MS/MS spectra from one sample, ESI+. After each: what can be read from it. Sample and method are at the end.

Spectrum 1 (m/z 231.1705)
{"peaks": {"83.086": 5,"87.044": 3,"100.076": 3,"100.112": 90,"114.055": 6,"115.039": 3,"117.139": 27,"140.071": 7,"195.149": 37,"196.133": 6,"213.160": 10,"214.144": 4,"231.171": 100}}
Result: Likely 5-(6-aminohexylamino)-5-oxopentanoic acid, NCCCCCCNC(=O)CCCC(=O)O (C11H22N2O3, [M+H]+). Likely class: Fatty Acyls. Confidence 0.71. Elutes at 76 s.
Ranked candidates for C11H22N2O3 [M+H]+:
71% 5-(6-aminohexylamino)-5-oxopentanoic acid, NCCCCCCNC(=O)CCCC(=O)O
29% none of these
Assigned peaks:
83.086 C6H11+
100.112 C6H14N+ (piece *CCCCCCN)
114.055 C5H8NO2+
117.139 C6H17N2+ (piece *NCCCCCCN)
195.149 C11H19N2O+
196.133 C11H18NO2+
213.160 C11H21N2O2+
214.144 C11H20NO3+
231.171 C11H23N2O3+ precursor

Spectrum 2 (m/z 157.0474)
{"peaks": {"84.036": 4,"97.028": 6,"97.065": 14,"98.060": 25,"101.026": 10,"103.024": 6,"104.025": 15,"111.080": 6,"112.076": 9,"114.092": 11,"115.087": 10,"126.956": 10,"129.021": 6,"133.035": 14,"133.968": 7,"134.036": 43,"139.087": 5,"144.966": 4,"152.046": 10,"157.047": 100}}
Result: Unassigned. Elutes at 58 s.

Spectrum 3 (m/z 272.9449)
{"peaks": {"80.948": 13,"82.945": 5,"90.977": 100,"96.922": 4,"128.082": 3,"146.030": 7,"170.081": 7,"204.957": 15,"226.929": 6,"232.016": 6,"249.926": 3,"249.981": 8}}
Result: Likely inorganic or metal-containing ion. Confidence 0.80. Elutes at 60 s.

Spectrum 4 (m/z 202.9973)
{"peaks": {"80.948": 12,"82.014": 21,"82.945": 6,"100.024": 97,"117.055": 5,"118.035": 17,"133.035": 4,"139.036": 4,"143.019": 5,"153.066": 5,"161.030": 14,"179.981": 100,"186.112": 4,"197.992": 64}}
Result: Reads as magnesium adduct ion (MgC4H7N2O4S+). Confidence 0.50. Elutes at 61 s.

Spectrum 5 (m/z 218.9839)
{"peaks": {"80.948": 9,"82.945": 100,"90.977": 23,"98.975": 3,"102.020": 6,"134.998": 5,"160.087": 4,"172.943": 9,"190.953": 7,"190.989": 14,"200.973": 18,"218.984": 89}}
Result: Likely inorganic or metal-containing ion. Confidence 0.80. Elutes at 55 s.

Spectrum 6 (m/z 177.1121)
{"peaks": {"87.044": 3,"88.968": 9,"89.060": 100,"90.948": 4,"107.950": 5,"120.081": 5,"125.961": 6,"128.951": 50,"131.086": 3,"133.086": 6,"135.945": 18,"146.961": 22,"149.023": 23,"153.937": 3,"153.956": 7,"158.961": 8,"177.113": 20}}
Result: Ion formula C8H17O4+; adduct and structure open. Elutes at 108 s.

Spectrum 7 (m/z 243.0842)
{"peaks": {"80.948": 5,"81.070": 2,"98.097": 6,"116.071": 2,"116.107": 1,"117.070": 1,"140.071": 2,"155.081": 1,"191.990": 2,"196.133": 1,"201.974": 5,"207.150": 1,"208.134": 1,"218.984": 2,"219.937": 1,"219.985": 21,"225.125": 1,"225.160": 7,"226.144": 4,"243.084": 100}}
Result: Small ions: 140.071 C7H10NO2+, 81.070 C6H9+. Elutes at 69 s.

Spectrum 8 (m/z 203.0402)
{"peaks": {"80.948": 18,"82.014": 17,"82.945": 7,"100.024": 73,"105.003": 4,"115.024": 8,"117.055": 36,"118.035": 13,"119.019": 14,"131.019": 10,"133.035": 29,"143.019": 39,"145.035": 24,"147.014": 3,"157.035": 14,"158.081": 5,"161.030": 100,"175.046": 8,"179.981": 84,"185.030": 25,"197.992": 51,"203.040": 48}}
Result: Mass differences fit H2O to 185.030, C2H2O to 161.030, CH2O2 to 157.035, C2H4O2 to 143.019. Elutes at 58 s.

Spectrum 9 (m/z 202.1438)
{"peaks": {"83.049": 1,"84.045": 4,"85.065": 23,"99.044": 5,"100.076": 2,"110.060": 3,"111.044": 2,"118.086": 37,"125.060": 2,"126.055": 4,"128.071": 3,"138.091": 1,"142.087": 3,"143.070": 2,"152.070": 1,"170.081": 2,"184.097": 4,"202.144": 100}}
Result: Likely formula C10H19NO3 ([M+H]+, ion C10H20NO3+). Confidence 0.75. Elutes at 85 s.
Assigned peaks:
84.045 C4H6NO+
85.065 C5H9O+
99.044 C5H7O2+
100.076 C5H10NO+
110.060 C6H8NO+
111.044 C6H7O2+
118.086 C5H12NO2+
125.060 C7H9O2+
128.071 C6H10NO2+
142.087 C7H12NO2+
143.070 C7H11O3+
202.144 C10H20NO3+ precursor

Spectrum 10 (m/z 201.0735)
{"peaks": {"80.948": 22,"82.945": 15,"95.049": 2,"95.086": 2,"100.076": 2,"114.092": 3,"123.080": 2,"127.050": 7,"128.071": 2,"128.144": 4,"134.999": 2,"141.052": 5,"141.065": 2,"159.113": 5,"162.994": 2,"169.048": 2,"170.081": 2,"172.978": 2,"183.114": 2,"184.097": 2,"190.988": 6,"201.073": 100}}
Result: Ion formula probably C7H14NaO5+. A better scan would help confirm this. Elutes at 61 s.

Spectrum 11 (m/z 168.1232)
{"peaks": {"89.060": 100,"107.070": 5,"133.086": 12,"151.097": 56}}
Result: Likely Triethylene glycol, OCCOCCOCCO (C6H14O4, [M+NH4]+). Likely class: Organooxygen compounds. Confidence 0.80. Elutes at 65 s.
Ranked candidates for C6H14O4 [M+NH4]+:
80% Triethylene glycol, OCCOCCOCCO
20% none of these
Assigned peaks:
89.060 C4H9O2+ (piece *CCOCCO)
107.070 C4H11O3+ (piece *OCCOCCO)
133.086 C6H13O3+
151.097 C6H15O4+

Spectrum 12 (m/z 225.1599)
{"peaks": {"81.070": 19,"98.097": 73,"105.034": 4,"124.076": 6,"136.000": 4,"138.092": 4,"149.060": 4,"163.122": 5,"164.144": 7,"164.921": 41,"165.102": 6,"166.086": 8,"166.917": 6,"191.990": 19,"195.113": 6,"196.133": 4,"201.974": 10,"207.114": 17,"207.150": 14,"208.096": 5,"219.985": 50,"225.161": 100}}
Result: Ion formula probably C12H21N2O2+. Elutes at 71 s.

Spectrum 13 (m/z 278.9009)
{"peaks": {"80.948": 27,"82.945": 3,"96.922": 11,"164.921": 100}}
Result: Likely inorganic or metal-containing ion. Confidence 0.80. Elutes at 54 s.

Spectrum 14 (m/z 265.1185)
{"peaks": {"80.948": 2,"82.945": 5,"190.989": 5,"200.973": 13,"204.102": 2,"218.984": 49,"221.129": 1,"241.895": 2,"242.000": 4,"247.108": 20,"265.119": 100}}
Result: Ion formula C13H17N2O4+; adduct and structure open. A better scan would help confirm this. Elutes at 76 s.

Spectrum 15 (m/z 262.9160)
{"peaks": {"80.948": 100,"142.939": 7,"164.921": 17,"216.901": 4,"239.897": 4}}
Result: Likely inorganic or metal-containing ion. Confidence 0.80. Elutes at 62 s.

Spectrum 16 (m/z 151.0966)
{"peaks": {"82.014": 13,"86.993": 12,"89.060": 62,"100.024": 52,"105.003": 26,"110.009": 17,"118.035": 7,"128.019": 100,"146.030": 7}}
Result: Ion formula C6H15O4+; adduct and structure open. Much of the strong signal is not assigned to this ion. Elutes at 64 s.

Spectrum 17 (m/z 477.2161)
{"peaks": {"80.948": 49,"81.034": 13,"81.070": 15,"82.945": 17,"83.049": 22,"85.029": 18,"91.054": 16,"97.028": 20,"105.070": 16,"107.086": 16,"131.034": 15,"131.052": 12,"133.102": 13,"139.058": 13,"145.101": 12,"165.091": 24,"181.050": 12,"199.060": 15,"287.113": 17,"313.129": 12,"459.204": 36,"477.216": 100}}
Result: Small ions: 145.101 C11H13+, 133.102 C10H13+, 131.034 C5H7O4+, 107.086 C8H11+, 105.070 C8H9+, 97.028 C5H5O2+, 91.054 C7H7+, 85.029 C4H5O2+, 83.049 C5H7O+, 81.070 C6H9+, 81.034 C5H5O+. Often a marker: 91.054 (benzyl or tropylium); isomers are possible. Elutes at 59 s.

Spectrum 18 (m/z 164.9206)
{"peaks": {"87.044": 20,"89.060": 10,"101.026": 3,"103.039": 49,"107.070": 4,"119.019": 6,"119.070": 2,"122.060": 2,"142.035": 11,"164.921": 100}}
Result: Unknown. Elutes at 66 s.

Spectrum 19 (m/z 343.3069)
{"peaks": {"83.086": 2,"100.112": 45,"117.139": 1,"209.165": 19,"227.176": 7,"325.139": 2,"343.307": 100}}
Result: Candidate ion formulas, none certain: C18H39N4O2+ (score 0.60, explains 43%). The first would be C18H38N4O2 as [M+H]+. If C18H39N4O2+: fragment formulas: 227.176 C12H23N2O2+, 100.112 C6H14N+, 83.086 C6H11+. Elutes at 105 s.

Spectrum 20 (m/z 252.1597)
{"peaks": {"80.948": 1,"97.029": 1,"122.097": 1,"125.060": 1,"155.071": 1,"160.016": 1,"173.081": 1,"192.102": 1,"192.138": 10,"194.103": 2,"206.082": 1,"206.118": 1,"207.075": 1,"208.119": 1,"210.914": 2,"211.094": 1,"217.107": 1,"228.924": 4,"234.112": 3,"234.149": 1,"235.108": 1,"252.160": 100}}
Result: Ion formula probably C14H22NO3+. Confidence 0.64. Elutes at 69 s.
Assigned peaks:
97.029 C5H5O2+
122.097 C8H12N+
125.060 C7H9O2+
192.102 C11H14NO2+
192.138 C12H18NO+
206.118 C12H16NO2+
234.149 C14H20NO2+
252.160 C14H22NO3+ precursor

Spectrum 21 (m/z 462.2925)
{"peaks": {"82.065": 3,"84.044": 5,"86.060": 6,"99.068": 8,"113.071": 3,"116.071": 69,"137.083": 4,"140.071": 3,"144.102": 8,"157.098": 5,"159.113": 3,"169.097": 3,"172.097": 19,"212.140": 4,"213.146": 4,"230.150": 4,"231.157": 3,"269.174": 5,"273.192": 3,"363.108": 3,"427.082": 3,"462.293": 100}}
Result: Candidate ion formulas, none certain: C20H40N5O7+ (score 0.50, explains 89%). The first would be C20H39N5O7 as [M+H]+. If C20H40N5O7+: main product ions: 273.192 C12H25N4O3+, 230.150 C10H20N3O3+, 212.140 C10H18N3O2+, 172.097 C8H14NO3+, 169.097 C8H13N2O2+, 159.113 C7H15N2O2+, 157.098 C7H13N2O2+, 144.102 C7H14NO2+, 116.071 C5H10NO2+, 113.071 C5H9N2O+, 86.060 C4H8NO+, 84.044 C4H6NO+. Elutes at 92 s.

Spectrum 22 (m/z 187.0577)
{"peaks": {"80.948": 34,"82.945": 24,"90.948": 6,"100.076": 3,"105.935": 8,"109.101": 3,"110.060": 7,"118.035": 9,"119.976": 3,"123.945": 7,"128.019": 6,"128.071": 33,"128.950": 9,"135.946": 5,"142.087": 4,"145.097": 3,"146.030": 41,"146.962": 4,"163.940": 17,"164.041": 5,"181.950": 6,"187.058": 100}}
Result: Ion formula probably C6H12NaO5+. A better scan would help confirm this. Much of the strong signal is not assigned to this ion. Elutes at 67 s.

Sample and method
Source given for the study: environmental samples
MS platform: Q Exactive
Study design: Environmental dissolved organic matter (DOM) samples were collected from coral reefs in Mo'orea, Polynesia in 2021, apparently in a diel sampling design.
Material: reef water dissolved organic matter
Setting: coral reef
Title: Moorea2021 Diel PearlJam Recharge
